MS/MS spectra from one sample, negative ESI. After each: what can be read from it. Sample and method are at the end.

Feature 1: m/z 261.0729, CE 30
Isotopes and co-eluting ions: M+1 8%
**large (> 33 %)** 171.0767 [C7H11N2O3-]; 215.0672 [C8H11N2O5-]; 261.0726 [precursor]
**medium (8–33 %)** 58.0286 [C2H4NO-]; 88.0394 [C3H6NO2-]; 155.0815 [C7H11N2O2-]; 173.0921 [C7H13N2O3-]; 197.9019; 199.0712 [C8H11N2O4-]; 242.8983; 243.0624
**small (≤ 8 %)** 61.9869; 157.0605 [C6H9N2O3-]; 192.9584; 217.0825 [C8H13N2O5-]
Interpretation: Composition C9H13N2O7-; not identified further. A better scan would help confirm this. Confidence 0.90. tR 611 s.

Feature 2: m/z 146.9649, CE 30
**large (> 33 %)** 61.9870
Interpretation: Likely inorganic or metal-containing ion. A better scan would help confirm this. Confidence 0.77. tR 617 s.

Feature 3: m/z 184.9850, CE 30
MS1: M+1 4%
**large (> 33 %)** 78.9578 [O3P-]; 96.9684 [H2O4P-]
**medium (8–33 %)** 184.9848 [precursor]
**small (≤ 8 %)** 61.9870
Interpretation: Tentatively 3-phosphoglyceric acid, O=C(O)C(O)COP(=O)(O)O (C3H7O7P, [M-H]-). Confidence 0.51. tR 614 s.
Possible structures for C3H7O7P [M-H]- (probability): 3-phosphoglyceric acid, O=C(O)C(O)COP(=O)(O)O: 0.51; 2-phosphoglyceric acid, O=C(O)C(CO)OP(=O)(O)O: 0.18; phosphono 2,3-dihydroxypropanoate, O=C(OP(=O)(O)O)C(O)CO: 0.09; not listed: 0.22

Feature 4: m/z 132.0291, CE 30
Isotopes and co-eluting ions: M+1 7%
**large (> 33 %)** 88.0391 [C3H6NO2-]
**medium (8–33 %)** 77.9756; 105.3145
Interpretation: Ion C4H6NO4-, likely [M-H]- of C4H7NO4; structure open. A better scan would help confirm this. Confidence 0.80. tR 618 s.
Possible structures for C4H7NO4 [M-H]- (probability): Aspartic acid, NC(CC(=O)O)C(=O)O: 0.38; Iminodiacetic acid, O=C(O)CNCC(=O)O: 0.07; not listed: 0.55

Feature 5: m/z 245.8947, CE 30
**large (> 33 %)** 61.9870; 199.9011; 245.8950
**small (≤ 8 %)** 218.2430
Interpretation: Likely inorganic or metal-containing ion. A better scan would help confirm this. Confidence 0.78. tR 618 s.

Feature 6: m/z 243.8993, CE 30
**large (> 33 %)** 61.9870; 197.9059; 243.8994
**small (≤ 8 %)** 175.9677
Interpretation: Likely inorganic or metal-containing ion. A better scan would help confirm this. Confidence 0.78. tR 616 s.

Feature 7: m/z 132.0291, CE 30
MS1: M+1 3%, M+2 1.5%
**large (> 33 %)** 88.0392 [C3H6NO2-]
**medium (8–33 %)** 55.8607; 84.2053; 115.0029 [C4H3O4-]; 132.0291 [precursor]
Interpretation: Best structure, with high confidence: Aspartic acid, NC(CC(=O)O)C(=O)O (C4H7NO4, [M-H]-). Likely class: Carboxylic acids and derivatives. Confidence 0.96. tR 611 s.
Possible structures for C4H7NO4 [M-H]- (probability): Aspartic acid, NC(CC(=O)O)C(=O)O: 0.96; not listed: 0.04

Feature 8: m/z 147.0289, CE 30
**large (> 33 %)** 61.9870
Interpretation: Composition C5H7O5-; not identified further. A better scan would help confirm this. Much of the strong signal is not assigned to this ion. The spectrum may be mixed. tR 613 s.

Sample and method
Species: Arabidopsis thaliana
MS platform: Thermo Q Exactive HF hybrid Orbitrap
Sample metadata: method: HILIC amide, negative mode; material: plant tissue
Title: Arabidopsis Nit1 knockout metabolomics
